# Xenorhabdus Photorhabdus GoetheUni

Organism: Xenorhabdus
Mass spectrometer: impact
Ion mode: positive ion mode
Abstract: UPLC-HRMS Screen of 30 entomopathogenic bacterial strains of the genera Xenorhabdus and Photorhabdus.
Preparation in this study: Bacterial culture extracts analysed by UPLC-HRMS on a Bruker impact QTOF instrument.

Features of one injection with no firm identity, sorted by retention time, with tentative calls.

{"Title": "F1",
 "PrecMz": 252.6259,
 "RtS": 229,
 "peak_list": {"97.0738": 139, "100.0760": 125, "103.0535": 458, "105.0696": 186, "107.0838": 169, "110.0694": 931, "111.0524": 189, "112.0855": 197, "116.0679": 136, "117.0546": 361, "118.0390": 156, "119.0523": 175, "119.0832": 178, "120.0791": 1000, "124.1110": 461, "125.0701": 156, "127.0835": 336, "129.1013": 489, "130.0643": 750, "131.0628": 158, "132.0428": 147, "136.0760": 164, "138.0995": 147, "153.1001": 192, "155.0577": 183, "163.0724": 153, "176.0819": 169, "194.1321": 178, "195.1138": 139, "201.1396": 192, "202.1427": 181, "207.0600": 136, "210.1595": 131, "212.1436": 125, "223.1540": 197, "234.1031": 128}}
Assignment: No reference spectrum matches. Formula: undetermined.

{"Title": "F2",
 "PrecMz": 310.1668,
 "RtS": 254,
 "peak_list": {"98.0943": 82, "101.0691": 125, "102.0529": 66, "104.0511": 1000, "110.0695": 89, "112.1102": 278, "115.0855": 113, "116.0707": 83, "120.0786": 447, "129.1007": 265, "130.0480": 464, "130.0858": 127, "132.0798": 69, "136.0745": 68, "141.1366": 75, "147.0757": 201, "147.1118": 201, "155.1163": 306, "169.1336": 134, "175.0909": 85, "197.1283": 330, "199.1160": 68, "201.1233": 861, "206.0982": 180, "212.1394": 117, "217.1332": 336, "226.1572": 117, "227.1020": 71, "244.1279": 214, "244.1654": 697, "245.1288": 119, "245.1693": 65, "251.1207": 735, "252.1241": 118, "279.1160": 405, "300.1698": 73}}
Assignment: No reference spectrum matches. Formula: undetermined. By mass alone: 169.1336 C9H17N2O+, 141.1366 C8H17N2+, 116.0707 C5H10NO2+, 115.0855 C5H11N2O+, 112.1102 C7H14N+, 102.0529 C4H8NO2+, 101.0691 C4H9N2O+, 98.0943 C6H12N+.

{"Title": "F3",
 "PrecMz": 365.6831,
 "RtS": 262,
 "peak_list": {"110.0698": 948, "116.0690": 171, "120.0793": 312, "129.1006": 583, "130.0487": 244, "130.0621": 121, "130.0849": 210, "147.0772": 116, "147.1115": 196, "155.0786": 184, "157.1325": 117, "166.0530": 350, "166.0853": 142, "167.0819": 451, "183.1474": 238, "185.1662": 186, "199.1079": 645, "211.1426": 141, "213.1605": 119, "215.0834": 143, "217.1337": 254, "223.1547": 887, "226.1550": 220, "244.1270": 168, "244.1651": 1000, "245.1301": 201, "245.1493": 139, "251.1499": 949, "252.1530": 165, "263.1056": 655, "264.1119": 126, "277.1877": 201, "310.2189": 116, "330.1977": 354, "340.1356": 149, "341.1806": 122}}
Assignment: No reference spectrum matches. Formula: undetermined. By mass alone: 116.0690 C5H10NO2+.

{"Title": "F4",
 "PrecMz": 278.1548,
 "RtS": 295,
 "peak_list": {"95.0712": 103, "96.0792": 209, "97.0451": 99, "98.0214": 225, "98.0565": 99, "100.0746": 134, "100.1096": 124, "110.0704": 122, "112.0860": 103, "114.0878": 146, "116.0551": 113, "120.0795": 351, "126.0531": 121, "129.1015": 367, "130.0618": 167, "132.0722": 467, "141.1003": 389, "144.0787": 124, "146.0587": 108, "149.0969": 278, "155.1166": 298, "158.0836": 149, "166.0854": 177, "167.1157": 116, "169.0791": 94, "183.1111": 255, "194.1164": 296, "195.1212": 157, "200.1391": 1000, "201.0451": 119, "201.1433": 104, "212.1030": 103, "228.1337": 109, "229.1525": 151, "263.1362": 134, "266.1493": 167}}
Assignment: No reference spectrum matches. Formula: undetermined. By mass alone: 100.1096 C6H14N+.

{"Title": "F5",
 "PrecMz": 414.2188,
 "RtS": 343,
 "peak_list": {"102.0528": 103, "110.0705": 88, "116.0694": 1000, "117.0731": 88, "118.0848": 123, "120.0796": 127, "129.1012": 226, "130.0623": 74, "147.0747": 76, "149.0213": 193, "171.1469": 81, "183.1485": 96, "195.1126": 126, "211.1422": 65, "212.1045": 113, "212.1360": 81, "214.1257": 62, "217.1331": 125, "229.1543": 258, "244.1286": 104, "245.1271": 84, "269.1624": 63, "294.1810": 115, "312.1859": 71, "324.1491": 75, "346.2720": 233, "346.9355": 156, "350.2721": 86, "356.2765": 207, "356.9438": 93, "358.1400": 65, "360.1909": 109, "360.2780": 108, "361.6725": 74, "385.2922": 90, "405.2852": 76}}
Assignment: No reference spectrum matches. Formula candidates: C23H32N3O2S+ (68% of fragment height). By mass alone: 118.0848 C5H12NO2+, 116.0694 C5H10NO2+, 102.0528 C4H8NO2+.

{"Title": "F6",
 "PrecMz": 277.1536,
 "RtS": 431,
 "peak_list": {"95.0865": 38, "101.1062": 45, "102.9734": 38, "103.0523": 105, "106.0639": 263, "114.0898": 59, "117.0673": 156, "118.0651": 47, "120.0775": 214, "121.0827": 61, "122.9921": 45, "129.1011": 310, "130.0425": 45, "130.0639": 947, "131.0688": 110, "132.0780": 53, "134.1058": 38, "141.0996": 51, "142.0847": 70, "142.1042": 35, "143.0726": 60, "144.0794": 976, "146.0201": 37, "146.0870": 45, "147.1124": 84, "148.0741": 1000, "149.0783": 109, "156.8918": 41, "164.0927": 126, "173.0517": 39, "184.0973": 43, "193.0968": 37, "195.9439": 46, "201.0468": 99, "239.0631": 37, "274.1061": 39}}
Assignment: Tentative composition C15H21N2O3+. (p = 0.60).
Fragment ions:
  101.1062 C5H13N2+
  103.0523 C8H7+
  106.0639 C7H8N+
  114.0898 C6H12NO+
  117.0673 C9H9+
  118.0651 C8H8N+
  129.1011 C6H13N2O+
  130.0639 C9H8N+
  132.0780 C9H10N+
  141.0996 C7H13N2O+
  142.0847 C7H12NO2+
  144.0794 C10H10N+
  147.1124 C6H15N2O2+
  148.0741 C9H10NO+

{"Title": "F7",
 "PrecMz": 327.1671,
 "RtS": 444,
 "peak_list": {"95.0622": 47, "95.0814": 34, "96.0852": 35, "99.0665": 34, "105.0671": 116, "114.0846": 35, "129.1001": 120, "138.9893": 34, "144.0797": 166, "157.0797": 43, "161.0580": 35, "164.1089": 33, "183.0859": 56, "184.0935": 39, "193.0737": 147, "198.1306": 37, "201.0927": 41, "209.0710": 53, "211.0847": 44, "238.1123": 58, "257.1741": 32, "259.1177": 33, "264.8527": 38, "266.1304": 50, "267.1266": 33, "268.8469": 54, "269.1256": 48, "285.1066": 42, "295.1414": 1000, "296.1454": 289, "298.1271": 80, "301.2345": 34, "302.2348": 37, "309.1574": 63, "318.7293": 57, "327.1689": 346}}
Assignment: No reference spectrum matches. Formula: undetermined. Precursor loses CH4O to 295.1414.

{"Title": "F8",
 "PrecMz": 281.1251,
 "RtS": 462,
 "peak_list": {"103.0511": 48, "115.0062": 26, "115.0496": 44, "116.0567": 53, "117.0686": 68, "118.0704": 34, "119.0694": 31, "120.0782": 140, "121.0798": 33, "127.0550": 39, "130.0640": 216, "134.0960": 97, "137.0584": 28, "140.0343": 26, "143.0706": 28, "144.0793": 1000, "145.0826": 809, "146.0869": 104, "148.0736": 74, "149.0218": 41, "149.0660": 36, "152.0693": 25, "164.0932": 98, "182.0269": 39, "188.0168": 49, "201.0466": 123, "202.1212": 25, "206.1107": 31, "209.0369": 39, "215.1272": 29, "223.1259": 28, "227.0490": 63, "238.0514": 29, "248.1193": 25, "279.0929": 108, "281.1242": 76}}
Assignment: Tentative composition C17H17N2O2+. (p = 0.64).
Fragment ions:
  115.0496 C4H7N2O2+
  117.0686 C9H9+
  120.0782 C8H10N+
  130.0640 C9H8N+
  134.0960 C9H12N+
  144.0793 C10H10N+
  148.0736 C9H10NO+
  281.1242 precursor

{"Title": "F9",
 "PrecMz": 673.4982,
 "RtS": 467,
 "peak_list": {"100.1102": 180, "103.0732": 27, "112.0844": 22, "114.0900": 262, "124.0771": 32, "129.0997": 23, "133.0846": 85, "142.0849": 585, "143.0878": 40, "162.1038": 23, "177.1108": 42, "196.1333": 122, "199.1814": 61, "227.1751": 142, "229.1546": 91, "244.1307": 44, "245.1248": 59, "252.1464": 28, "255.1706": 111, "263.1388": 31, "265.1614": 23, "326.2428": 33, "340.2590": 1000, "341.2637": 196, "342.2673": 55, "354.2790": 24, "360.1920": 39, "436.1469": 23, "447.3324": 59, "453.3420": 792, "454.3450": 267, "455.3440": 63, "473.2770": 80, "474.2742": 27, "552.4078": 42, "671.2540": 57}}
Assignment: C37H65N6O5+; most likely C37H64N6O5 as [M+H]+. No structure assigned. Class: Carboxylic acids and derivatives. (p = 0.86).
Fragment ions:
  100.1102 C6H14N+
  114.0900 C6H12NO+
  142.0849 C7H12NO2+
  196.1333 C11H18NO2+
  244.1307 C15H18NO2+
  447.3324 C25H43N4O3+

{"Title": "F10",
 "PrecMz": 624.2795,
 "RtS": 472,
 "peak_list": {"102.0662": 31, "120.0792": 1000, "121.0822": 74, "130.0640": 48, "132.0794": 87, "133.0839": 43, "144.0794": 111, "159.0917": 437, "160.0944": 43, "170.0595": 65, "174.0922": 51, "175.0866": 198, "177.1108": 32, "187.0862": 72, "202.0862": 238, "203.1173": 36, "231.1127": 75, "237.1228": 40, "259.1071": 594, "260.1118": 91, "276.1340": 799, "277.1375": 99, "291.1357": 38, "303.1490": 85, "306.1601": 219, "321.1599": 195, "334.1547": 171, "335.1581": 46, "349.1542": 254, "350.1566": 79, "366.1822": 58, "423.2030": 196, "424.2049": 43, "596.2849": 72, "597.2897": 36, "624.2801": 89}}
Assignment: Tentatively CC1OC(=O)CCNC(=O)C(Cc2c[nH]c3ccccc23)NC(=O)C(Cc2ccccc2)NC(=O)C1NC(=O)Cc1ccccc1 or a related isomer (C35H37N5O6, [M+H]+). (p = 0.52).
Possible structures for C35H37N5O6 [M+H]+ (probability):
  CC1OC(=O)CCNC(=O)C(Cc2c[nH]c3ccccc23)NC(=O)C(Cc2ccccc2)NC(=O)C1NC(=O)Cc1ccccc1: 0.38
  CC1OC(=O)CCNC(=O)C(Cc2ccccc2)NC(=O)C(Cc2c[nH]c3ccccc23)NC(=O)C1NC(=O)Cc1ccccc1: 0.07
  none of these: 0.55
Fragment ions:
  120.0792 C8H10N+
  130.0640 C9H8N+
  132.0794 C9H10N+
  144.0794 C10H10N+
  159.0917 C10H11N2+
  170.0595 C11H8NO+
  175.0866 C10H11N2O+
  187.0862 C11H11N2O+
  202.0862 C12H12NO2+
  366.1822 C26H24NO+
  596.2849 C34H38N5O5+ (CO lost)
  624.2801 precursor

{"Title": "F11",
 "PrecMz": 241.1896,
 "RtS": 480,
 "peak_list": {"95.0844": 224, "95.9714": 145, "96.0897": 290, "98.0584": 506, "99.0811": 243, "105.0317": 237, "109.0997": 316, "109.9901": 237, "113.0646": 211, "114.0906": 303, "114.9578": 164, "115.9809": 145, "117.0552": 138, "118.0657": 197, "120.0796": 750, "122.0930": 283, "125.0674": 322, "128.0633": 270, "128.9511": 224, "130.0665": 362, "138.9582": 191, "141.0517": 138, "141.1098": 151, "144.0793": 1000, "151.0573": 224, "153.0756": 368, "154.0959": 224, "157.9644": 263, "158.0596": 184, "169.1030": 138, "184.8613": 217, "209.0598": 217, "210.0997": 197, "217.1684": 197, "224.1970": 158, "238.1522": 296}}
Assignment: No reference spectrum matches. Formula candidates: C13H25N2O2+ (46% of fragment height). By mass alone: 99.0811 C6H11O+.

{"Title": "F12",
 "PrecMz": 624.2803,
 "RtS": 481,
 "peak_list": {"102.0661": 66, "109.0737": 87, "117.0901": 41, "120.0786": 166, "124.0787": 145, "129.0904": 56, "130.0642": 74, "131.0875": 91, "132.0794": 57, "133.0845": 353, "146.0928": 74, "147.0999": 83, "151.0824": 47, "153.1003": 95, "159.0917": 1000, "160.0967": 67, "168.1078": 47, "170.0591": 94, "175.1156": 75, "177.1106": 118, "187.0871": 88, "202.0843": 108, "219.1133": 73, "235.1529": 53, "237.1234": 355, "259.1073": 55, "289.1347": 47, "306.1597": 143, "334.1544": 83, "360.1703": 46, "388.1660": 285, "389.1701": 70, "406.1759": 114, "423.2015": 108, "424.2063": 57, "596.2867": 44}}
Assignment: Tentatively CC1OC(=O)CCNC(=O)C(Cc2ccccc2)NC(=O)C(Cc2c[nH]c3ccccc23)NC(=O)C1NC(=O)Cc1ccccc1 or a related isomer (C35H37N5O6, [M+H]+). (p = 0.51).
Possible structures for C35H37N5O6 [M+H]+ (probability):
  CC1OC(=O)CCNC(=O)C(Cc2ccccc2)NC(=O)C(Cc2c[nH]c3ccccc23)NC(=O)C1NC(=O)Cc1ccccc1: 0.40
  CC1OC(=O)CCNC(=O)C(Cc2c[nH]c3ccccc23)NC(=O)C(Cc2ccccc2)NC(=O)C1NC(=O)Cc1ccccc1: 0.10
  none of these: 0.50
Fragment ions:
  102.0661 C3H8N3O+
  109.0737 C6H9N2+
  117.0901 C6H13O2+
  120.0786 C8H10N+
  129.0904 C7H13O2+
  130.0642 C9H8N+
  132.0794 C9H10N+
  147.0999 C7H15O3+
  153.1003 C8H13N2O+
  159.0917 C10H11N2+
  170.0591 C11H8NO+
  175.1156 C6H15N4O2+
  202.0843 C12H12NO2+
  219.1133 C17H15+
  289.1347 C12H21N2O6+
  596.2867 C34H38N5O5+ (CO lost)

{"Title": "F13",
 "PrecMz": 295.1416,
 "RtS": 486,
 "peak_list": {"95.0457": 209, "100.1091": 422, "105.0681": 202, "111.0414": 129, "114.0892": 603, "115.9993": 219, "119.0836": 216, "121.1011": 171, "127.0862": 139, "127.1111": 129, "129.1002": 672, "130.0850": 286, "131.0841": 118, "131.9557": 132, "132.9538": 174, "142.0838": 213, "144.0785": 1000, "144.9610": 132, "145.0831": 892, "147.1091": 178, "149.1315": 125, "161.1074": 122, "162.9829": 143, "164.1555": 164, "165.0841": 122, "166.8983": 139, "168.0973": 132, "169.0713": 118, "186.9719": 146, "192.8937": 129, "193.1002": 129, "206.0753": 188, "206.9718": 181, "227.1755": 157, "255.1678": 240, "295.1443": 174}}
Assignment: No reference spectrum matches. Formula: undetermined. By mass alone: 149.1315 C11H17+, 121.1011 C9H13+.

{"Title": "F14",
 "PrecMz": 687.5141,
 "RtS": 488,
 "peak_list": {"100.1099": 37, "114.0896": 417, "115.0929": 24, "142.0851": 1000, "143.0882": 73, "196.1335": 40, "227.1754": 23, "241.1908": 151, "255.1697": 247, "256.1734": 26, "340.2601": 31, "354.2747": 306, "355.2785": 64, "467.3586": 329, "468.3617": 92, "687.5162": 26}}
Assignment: Tentative composition C38H67N6O5+. (p = 0.69).
Fragment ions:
  114.0896 C6H12NO+
  142.0851 C7H12NO2+
  196.1335 C11H18NO2+
  687.5162 precursor

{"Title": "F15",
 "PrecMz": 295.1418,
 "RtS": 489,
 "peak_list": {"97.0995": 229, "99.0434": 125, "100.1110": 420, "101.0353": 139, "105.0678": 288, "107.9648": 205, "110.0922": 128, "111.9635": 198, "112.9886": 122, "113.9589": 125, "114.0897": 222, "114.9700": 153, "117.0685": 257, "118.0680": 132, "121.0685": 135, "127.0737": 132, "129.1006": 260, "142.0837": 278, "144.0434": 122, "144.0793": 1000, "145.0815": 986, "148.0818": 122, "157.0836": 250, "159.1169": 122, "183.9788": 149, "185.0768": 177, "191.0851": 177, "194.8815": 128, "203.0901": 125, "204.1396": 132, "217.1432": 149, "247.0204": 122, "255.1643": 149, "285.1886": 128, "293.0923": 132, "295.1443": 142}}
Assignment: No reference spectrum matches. Formula: undetermined. By mass alone: 100.1110 C6H14N+, 97.0995 C7H13+.
